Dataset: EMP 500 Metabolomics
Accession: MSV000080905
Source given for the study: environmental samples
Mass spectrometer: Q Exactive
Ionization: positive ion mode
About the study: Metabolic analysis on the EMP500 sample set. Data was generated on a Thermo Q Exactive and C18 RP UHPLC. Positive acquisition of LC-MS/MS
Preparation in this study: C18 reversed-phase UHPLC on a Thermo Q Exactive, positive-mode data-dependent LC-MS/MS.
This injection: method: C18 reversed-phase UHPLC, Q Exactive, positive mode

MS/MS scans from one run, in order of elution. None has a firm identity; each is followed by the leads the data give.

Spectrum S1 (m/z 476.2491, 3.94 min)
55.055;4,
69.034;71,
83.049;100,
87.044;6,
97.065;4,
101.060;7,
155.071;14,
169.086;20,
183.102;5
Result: Low-mass fragments fit 87.044 C4H7O2+, 69.034 C4H5O+. Formula candidates: C22H38NO10+ (score 0.65, explains 90%). Top candidate: [M+NH4]+ of C22H34O10. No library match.

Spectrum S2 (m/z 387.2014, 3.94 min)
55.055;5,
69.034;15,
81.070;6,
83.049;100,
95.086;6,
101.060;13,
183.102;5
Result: Low-mass fragments fit 95.086 C7H11+, 81.070 C6H9+, 69.034 C4H5O+. Formula candidates: C19H31O8+ (score 0.69, explains 93%). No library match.

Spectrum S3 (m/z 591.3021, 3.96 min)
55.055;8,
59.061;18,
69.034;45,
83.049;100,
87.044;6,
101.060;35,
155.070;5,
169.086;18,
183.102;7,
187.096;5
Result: Low-mass fragments fit 69.034 C4H5O+, 59.061 C2H7N2+, 55.055 C4H7+. No confident formula. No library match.

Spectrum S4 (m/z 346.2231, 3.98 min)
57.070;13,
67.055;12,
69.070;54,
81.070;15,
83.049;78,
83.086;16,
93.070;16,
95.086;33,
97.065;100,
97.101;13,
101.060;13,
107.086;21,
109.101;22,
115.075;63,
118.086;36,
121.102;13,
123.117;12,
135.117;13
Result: Tentative composition C17H32NO6+.

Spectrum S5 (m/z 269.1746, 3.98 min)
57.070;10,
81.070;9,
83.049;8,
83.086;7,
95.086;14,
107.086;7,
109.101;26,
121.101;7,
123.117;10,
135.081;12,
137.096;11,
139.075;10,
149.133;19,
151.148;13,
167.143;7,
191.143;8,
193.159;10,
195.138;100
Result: Precursor loses C6H10O4 to 123.117. C15H25O4+; most likely C15H24O4 as [M+H]+. No structure assigned.

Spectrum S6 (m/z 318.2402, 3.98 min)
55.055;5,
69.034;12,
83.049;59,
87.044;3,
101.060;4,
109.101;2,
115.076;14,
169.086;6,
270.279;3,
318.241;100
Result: Low-mass fragments fit 69.034 C4H5O+, 55.055 C4H7+. No confident formula. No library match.

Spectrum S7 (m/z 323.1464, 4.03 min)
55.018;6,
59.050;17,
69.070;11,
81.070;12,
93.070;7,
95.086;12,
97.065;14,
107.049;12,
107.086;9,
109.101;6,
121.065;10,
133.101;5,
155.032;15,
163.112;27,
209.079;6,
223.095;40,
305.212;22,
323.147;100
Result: Tentative composition C15H24NaO6+.

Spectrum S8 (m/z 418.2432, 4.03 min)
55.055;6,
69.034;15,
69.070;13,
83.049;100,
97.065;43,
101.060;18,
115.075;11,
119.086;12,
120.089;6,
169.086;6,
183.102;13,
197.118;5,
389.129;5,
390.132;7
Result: C20H36NO8+; most likely C20H32O8 as [M+NH4]+. No structure assigned.

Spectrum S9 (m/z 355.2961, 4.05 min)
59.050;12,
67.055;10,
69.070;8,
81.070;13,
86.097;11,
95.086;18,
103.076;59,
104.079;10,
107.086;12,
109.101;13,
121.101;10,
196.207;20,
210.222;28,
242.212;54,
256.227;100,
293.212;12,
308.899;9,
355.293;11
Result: Tentative composition C20H39N2O3+. Class: Carboxylic acids and derivatives. This scan alone may not settle the call.
Chance of each structure for C20H38N2O3 [M+H]+: CCCCCCCCCCC=CCNCC(=O)NC(C(=O)O)C(C)C (0.24); not listed (0.76)

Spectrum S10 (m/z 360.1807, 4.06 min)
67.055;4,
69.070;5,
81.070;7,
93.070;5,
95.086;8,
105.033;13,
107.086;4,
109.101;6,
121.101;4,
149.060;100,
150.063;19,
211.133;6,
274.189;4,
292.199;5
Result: Tentative composition C20H26NO5+.

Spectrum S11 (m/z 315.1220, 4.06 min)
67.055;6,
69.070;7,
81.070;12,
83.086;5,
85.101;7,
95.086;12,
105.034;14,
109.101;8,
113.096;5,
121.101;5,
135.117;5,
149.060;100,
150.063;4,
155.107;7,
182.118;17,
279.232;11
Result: [M+H]+ of C18H18O5; best candidate, uncertain: Diethylene glycol dibenzoate, O=C(OCCOCCOC(=O)c1ccccc1)c1ccccc1. This scan alone may not settle the call.
Chance of each structure for C18H18O5 [M+H]+: Diethylene glycol dibenzoate, O=C(OCCOCCOC(=O)c1ccccc1)c1ccccc1 (0.59); not listed (0.41)

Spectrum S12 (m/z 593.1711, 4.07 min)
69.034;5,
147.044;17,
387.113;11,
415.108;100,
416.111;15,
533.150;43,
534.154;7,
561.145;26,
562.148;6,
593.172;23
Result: Precursor loses CH4O to 561.145, C2H4O2 to 533.150. Tentative composition C37H25N2O6+.

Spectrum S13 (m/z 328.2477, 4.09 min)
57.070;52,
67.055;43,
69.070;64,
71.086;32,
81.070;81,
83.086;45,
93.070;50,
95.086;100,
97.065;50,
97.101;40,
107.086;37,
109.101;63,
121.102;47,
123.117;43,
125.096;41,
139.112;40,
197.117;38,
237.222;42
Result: C18H34NO4+; most likely C18H30O4 as [M+NH4]+. No structure assigned. This scan alone may not settle the call.

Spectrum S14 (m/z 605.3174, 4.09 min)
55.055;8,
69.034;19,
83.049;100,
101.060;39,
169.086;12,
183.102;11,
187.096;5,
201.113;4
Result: Low-mass fragments fit 69.034 C4H5O+, 55.055 C4H7+. Formula candidates: C29H49O13+ (score 0.39, explains 97%). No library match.

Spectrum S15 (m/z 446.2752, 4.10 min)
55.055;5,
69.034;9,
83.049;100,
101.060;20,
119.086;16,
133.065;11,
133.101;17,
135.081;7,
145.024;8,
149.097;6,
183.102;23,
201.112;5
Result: C22H40NO8+; most likely C22H36O8 as [M+NH4]+. No structure assigned.

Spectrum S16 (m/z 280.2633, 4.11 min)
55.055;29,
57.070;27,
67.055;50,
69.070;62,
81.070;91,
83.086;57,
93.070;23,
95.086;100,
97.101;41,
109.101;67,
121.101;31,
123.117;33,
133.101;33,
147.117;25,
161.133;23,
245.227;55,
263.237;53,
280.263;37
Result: Precursor loses NH3 to 263.237, H2O + NH3 to 245.227. Tentatively the lipid FA 18:2 amide (C18H33NO, [M+H]+).

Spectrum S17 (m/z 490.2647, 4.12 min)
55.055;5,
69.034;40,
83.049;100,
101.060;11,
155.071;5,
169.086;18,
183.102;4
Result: C23H40NO10+; most likely C23H36O10 as [M+NH4]+. No structure assigned.

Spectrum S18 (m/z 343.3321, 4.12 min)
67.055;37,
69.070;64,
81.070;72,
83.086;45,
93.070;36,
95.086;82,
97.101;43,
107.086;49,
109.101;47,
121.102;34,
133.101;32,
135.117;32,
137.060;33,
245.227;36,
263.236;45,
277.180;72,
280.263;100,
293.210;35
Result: Low-mass fragments fit 95.086 C7H11+, 81.070 C6H9+, 69.070 C5H9+. Formula candidates: C20H43N2O2+ (score 0.25, explains 80%). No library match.

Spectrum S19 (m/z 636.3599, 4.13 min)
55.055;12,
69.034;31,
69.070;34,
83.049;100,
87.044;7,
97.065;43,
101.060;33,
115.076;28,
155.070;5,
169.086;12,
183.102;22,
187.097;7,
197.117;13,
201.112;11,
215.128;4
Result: C30H54NO13+; most likely C30H50O13 as [M+NH4]+. No structure assigned.

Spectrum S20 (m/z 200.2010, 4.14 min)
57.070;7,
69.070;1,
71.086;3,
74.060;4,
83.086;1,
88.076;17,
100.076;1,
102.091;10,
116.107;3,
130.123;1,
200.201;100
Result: [M+H]+ of C12H25NO; probably Dodecanamide, CCCCCCCCCCCC(N)=O or a near isomer. Class: Fatty Acyls.
Chance of each structure for C12H25NO [M+H]+: Dodecanamide, CCCCCCCCCCCC(N)=O (0.76); not listed (0.24)

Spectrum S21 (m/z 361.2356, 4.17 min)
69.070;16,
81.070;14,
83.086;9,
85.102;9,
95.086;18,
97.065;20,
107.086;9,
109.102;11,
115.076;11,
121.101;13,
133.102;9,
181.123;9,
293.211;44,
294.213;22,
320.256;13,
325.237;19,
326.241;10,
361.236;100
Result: Tentative composition C20H34NaO4+. This scan alone may not settle the call.

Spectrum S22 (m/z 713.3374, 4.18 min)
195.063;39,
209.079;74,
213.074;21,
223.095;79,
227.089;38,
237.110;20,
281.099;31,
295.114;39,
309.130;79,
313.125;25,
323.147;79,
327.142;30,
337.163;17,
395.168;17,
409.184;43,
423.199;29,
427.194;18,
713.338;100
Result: C33H54NaO15+; most likely C33H54O15 as [M+Na]+. No structure assigned. Class: Carboxylic acids and derivatives. This ion alone may not settle the call.

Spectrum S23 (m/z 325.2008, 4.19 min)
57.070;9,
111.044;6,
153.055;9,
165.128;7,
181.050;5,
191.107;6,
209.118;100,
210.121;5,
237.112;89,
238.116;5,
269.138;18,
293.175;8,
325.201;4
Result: Precursor loses C4H8 to 269.138. C18H29O5+; most likely C18H28O5 as [M+H]+. No structure assigned.

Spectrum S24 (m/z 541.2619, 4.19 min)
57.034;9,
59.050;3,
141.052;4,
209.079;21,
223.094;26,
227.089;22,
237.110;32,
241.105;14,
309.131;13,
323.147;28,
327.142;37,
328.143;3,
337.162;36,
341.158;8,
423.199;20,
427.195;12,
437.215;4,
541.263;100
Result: C25H42NaO11+; most likely C25H42O11 as [M+Na]+. No structure assigned.

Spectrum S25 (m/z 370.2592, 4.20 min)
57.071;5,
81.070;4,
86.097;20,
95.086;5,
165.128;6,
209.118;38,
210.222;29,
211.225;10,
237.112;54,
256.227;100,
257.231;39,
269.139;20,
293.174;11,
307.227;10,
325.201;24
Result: Precursor loses C2H7N to 325.201. Tentative composition C20H36NO5+.
